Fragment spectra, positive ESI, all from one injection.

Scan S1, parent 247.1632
m/z 107.061, Int. 19 C6H7N2+
m/z 117.069, Int. 15 C9H9+
m/z 124.088, Int. 100
m/z 160.992, Int. 4
m/z 188.114, Int. 4
m/z 191.098, Int. 17
m/z 206.119, Int. 13
m/z 230.192, Int. 6
m/z 247.164, Int. 16 precursor
ID: Tentative composition C11H23N2O4+. This scan alone may not settle the call. Eluted at 592 s.

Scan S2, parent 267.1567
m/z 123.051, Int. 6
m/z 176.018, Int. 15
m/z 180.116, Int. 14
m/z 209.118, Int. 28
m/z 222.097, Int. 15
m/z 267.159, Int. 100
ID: Tentative composition C15H23O4+. This scan alone may not settle the call. Eluted at 593 s.

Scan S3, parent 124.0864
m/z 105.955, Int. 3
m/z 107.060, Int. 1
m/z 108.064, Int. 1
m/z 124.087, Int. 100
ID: Ion C6H10N3+, likely [M+H]+ of C6H9N3; structure open. Eluted at 595 s.

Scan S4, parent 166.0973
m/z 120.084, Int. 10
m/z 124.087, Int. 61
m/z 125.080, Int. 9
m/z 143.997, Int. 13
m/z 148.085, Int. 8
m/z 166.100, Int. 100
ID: Losses from the precursor: C2H2O to 124.087. Candidate ion formulas, none certain: C8H12N3O+ (38% of fragment height). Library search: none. Eluted at 595 s.

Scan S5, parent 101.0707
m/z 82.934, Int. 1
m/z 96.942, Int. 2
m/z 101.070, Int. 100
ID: Tentative composition C4H9N2O+. This scan alone may not settle the call. Eluted at 596 s.

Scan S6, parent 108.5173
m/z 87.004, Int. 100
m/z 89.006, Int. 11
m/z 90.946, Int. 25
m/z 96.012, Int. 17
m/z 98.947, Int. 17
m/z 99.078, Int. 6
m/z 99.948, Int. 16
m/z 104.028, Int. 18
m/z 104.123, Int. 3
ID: Likely inorganic or metal-containing ion. This scan alone may not settle the call. Eluted at 598 s.

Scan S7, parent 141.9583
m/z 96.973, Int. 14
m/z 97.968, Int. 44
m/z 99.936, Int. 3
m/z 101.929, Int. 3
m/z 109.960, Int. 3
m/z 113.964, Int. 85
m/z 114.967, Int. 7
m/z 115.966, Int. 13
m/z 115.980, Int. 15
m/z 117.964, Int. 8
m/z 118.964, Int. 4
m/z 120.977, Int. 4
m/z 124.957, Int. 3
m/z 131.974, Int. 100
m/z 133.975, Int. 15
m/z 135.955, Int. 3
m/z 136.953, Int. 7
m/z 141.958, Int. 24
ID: Likely inorganic or metal-containing ion. Eluted at 598 s.

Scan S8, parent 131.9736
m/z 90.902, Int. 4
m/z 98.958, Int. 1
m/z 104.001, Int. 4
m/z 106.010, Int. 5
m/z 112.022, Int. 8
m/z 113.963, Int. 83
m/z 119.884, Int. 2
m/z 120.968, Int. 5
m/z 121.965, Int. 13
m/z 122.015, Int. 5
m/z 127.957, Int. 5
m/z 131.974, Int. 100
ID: Likely iron adduct ion: FeC2H6NO2+. This scan alone may not settle the call. Eluted at 599 s.

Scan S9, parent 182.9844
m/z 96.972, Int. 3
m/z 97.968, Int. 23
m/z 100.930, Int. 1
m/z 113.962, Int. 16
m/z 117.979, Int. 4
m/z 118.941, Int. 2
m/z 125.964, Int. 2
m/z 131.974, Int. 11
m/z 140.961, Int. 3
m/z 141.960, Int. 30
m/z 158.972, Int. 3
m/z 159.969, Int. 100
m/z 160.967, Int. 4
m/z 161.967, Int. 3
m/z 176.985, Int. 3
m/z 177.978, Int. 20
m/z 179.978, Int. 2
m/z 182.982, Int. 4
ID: Likely inorganic or metal-containing ion. Eluted at 599 s.

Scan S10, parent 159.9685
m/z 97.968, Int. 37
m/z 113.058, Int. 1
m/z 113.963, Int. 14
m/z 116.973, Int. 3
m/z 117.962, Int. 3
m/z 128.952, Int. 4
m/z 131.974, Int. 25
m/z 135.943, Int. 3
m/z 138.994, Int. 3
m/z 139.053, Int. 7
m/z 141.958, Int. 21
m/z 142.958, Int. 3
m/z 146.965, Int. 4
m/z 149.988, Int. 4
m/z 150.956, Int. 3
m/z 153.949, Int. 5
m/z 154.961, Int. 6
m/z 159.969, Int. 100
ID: Likely inorganic or metal-containing ion. Eluted at 601 s.

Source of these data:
Sample origin: Homo sapiens
Mass spectrometer: maXis
Preparation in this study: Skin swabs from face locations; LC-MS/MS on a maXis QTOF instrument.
This injection: time: end of washout, week 4; material: facial skin swab; treatment: no cleanser (washout, water only)
Data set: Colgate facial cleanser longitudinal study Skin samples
